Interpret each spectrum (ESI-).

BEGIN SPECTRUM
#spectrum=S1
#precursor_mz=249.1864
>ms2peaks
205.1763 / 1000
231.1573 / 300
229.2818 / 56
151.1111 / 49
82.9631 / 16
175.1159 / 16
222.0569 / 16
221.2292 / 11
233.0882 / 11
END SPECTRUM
Ion formula probably C16H25O2-. A better scan would help confirm this. Some main peaks are unassigned, so the spectrum may be mixed. tR 4404 s. Energy setting: 35.

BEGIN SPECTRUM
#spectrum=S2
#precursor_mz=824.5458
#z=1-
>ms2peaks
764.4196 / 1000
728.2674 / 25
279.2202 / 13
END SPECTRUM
Ion formula probably C45H79NO10P-. A better scan would help confirm this. Some main peaks are unassigned, so the spectrum may be mixed. tR 4338 s. Energy setting: 35.

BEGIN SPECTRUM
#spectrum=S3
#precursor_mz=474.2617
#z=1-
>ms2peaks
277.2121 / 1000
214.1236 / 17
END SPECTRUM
Ion formula probably C23H41NO7P-. A better scan would help confirm this. tR 4426 s. Energy setting: 35.

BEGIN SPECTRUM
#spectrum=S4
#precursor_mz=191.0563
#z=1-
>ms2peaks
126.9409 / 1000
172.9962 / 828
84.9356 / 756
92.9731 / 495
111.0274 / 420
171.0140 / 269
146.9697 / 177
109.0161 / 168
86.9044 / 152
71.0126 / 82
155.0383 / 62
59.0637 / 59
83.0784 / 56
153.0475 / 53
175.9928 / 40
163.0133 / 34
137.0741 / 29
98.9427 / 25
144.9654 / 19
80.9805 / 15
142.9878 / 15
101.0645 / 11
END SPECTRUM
Ion formula probably C7H11O6-. A better scan would help confirm this. Some main peaks are unassigned, so the spectrum may be mixed. tR 4381 s. Energy setting: 35.

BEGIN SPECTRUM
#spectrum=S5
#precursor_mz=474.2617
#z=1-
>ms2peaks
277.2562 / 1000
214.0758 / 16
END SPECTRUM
Ion formula probably C23H41NO7P-. A better scan would help confirm this. tR 4429 s. Energy setting: 35.

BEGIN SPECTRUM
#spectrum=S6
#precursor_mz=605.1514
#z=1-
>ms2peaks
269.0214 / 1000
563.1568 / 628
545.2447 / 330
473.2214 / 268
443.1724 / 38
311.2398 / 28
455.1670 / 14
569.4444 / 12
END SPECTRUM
Ion formula probably C28H29O15-. A better scan would help confirm this. Some main peaks are unassigned, so the spectrum may be mixed. tR 4349 s. Energy setting: 35.

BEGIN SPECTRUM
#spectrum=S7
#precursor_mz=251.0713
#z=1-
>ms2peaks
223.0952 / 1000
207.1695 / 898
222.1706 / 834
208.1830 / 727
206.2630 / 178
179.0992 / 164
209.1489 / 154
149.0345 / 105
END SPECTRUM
Ion formula probably C16H11O3-. tR 4434 s. Energy setting: 35.

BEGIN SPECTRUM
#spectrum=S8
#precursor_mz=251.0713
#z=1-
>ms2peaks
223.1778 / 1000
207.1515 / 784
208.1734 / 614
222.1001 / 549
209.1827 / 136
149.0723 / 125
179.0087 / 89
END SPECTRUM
Ion formula probably C16H11O3-. Another ion of the same compound would help confirm this. tR 4412 s. Energy setting: 35.

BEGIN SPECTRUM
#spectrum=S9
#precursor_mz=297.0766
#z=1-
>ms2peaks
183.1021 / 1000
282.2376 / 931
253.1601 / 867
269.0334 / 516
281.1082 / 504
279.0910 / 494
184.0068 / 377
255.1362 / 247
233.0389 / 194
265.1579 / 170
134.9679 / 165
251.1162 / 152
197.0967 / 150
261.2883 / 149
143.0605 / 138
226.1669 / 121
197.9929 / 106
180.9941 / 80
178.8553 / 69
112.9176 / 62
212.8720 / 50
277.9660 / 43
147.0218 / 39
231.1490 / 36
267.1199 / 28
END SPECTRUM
Ion formula probably C17H13O5-. A better scan would help confirm this. Some main peaks are unassigned, so the spectrum may be mixed. tR 4431 s. Energy setting: 35.

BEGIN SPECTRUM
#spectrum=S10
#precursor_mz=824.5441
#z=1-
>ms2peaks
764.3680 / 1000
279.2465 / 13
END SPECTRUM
Ion formula probably C45H79NO10P-. A better scan would help confirm this. Some main peaks are unassigned, so the spectrum may be mixed. tR 4364 s. Energy setting: 35.

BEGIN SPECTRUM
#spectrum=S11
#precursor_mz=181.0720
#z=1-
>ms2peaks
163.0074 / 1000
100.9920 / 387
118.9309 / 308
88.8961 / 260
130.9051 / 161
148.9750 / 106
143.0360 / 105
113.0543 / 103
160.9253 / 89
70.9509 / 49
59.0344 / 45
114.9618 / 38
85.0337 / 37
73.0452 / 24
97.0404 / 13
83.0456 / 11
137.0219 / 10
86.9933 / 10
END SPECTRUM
Ion formula probably C6H13O6-. Some main peaks are unassigned, so the spectrum may be mixed. tR 4386 s. Energy setting: 35.

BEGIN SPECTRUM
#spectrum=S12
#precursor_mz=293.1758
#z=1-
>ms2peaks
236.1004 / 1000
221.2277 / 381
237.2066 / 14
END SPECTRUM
Ion formula C17H25O4-; adduct and structure open. Some main peaks are unassigned, so the spectrum may be mixed. tR 4439 s. Energy setting: 35.

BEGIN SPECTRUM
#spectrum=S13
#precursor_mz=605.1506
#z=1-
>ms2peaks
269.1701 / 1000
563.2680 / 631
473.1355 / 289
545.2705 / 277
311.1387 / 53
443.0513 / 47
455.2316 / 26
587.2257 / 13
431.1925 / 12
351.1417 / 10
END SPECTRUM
Ion formula probably C28H29O15-. A better scan would help confirm this. Some main peaks are unassigned, so the spectrum may be mixed. tR 4379 s. Energy setting: 35.

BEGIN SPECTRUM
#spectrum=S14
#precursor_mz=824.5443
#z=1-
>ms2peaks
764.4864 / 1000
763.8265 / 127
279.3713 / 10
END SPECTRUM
Ion formula probably C45H79NO10P-. tR 4374 s. Energy setting: 35.
Fragment ions: 764.4864 C42H71NO9P- loss of C3H8O

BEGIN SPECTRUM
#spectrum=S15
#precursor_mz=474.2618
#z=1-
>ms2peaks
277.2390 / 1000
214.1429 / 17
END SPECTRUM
A weak lead: LPE 18:3, C23H42NO7P, [M-H]-. A better scan would help confirm this. tR 4434 s. Energy setting: 35.
Fragment ions: 277.2390 C15H33O4- loss of C8H8NO3P

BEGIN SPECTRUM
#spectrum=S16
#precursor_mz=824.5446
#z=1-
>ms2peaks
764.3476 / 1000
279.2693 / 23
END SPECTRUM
Ion formula probably C45H79NO10P-. A better scan would help confirm this. Some main peaks are unassigned, so the spectrum may be mixed. tR 4399 s. Energy setting: 35.

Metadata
Listed for the study as a whole: Petroselinum crispum, blank sample
Acquired on: LTQ-FT (Thermo Fisher Scientific)
Run details: treatment: greenhouse grown, 34S labeled; tissue: shoot; organism: Petroselinum crispum; cultivar: Paramount
Title: LC-MS analysis of parsley
